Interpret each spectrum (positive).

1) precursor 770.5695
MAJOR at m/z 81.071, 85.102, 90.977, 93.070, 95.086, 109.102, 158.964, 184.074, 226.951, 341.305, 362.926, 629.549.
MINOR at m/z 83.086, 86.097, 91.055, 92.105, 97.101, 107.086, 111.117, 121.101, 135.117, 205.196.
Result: The ion is C43H81NO8P+. RT 21.5 min.

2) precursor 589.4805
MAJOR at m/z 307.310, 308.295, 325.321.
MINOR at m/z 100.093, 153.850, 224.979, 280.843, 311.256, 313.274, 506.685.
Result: Tentative composition C35H66NaO5+. This ion alone may not settle the call. RT 21.8 min.

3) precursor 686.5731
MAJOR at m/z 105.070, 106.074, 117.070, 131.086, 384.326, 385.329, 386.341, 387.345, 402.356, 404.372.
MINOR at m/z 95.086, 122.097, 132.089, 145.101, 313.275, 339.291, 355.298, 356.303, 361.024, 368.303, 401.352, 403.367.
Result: By mass alone: 145.101 C11H13+, 131.086 C10H11+, 122.097 C8H12N+, 117.070 C9H9+, 105.070 C8H9+. RT 21.8 min.

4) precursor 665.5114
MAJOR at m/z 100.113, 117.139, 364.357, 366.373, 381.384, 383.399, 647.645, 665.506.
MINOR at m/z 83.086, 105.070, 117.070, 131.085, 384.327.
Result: By mass alone: 117.139 C6H17N2+, 100.113 C6H14N+. RT 21.8 min.

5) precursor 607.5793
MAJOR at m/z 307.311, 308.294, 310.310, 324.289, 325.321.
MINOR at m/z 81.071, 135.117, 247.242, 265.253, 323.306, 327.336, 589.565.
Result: Likely formula C38H74N2O3 ([M+H]+, ion C38H75N2O3+). RT 21.9 min.

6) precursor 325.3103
MAJOR at m/z 81.071 [C6H9+], 83.086 [C6H11+], 85.102 [C6H13+], 95.086 [C7H11+], 97.065 [C6H9O+], 97.102 [C7H13+], 107.086 [C8H11+], 109.102 [C8H13+], 111.081 [C7H11O+], 111.117 [C8H15+], 121.101 [C9H13+], 125.096 [C8H13O+], 135.117 [C10H15+], 139.112 [C9H15O+], 149.132 [C11H17+], 153.127 [C10H17O+], 163.148 [C12H19+], 167.143 [C11H19O+], 177.164 [C13H21+], 191.179, 247.242, 265.253.
Result: The ion is C21H41O2+. Class: Fatty Acyls. (p = 1.00). RT 22.0 min.

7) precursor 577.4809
MAJOR at m/z 83.086 [C6H11+], 95.086 [C7H11+], 577.481 [precursor].
MINOR at m/z 81.071 [C6H9+], 85.102 [C6H13+], 109.101 [C8H13+], 112.847, 123.117 [C9H15+], 133.086, 209.050, 245.941, 450.319, 562.591.
Result: Tentative composition C34H66NaO5+. RT 22.1 min.

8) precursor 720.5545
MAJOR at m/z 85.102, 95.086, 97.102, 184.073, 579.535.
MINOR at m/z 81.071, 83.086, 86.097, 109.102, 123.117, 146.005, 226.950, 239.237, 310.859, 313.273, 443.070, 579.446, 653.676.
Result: The ion is C39H79NO8P+. RT 22.1 min.

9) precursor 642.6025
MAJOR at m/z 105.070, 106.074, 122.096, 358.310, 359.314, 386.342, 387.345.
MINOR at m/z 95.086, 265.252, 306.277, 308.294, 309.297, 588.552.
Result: By mass alone: 122.096 C8H12N+, 105.070 C8H9+. RT 22.2 min.

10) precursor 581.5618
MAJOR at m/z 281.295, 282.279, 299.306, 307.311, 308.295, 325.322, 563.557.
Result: Likely formula C36H72N2O3 ([M+H]+, ion C36H73N2O3+). RT 22.2 min.

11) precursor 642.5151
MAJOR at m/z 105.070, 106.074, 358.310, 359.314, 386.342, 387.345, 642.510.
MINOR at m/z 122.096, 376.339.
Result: By mass alone: 122.096 C8H12N+, 105.070 C8H9+. RT 22.3 min.

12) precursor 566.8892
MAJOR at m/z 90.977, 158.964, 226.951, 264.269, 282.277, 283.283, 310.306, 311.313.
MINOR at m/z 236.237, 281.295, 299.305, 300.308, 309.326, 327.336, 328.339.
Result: Likely salt cluster ion: C8O8F12Na5+. (p = 0.82). RT 22.3 min.

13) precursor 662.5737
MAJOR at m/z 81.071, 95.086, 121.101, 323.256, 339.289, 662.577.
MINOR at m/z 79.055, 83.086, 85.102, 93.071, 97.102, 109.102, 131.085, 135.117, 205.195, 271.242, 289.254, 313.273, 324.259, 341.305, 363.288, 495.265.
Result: The ion is C41H76NO5+. RT 22.4 min.

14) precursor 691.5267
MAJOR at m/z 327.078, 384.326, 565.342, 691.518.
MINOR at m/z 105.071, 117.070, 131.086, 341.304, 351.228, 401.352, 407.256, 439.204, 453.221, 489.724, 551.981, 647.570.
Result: By mass alone: 131.086 C10H11+, 117.070 C9H9+, 105.071 C8H9+. RT 22.4 min.

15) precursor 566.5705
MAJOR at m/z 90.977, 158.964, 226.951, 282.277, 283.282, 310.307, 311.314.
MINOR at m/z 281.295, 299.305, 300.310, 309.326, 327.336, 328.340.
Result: The ion is C36H73N2O2+. The selected precursor is its M+1 isotope peak. RT 22.5 min.

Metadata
Organism or sample type: Homo sapiens
MS platform: Exactive (Thermo Scientific)
Preparation in this study: Lipids extracted from cells, resuspended in chloroform/methanol 2:1; Ultimate 3000 UHPLC, Accucore C18 reverse phase column, Q Exactive Orbitrap, positive ESI, m/z 250-1800.
Treatment: palmitate
Material: hepatoma cells
Strain: HepG2
Extract: chloroform/methanol
Project: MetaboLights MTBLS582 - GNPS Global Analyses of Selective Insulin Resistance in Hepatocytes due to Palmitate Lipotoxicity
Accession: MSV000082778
